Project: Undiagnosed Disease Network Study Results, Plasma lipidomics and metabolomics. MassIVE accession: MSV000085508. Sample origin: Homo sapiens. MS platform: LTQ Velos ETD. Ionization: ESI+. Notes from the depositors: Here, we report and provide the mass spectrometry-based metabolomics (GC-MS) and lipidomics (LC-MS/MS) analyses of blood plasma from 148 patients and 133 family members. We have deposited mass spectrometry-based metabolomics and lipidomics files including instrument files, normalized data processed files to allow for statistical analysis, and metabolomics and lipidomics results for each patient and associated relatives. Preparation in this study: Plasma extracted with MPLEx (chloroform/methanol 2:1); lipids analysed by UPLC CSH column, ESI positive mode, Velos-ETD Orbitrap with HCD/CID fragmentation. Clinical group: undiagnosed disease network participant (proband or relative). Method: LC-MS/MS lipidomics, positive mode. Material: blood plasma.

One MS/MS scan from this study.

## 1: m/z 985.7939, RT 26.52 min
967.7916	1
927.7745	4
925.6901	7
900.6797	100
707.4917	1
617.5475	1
Best ion formula, uncertain: C63H105N2O6+. This ion alone may not settle the call. Some main peaks are unassigned, so the spectrum may be mixed.
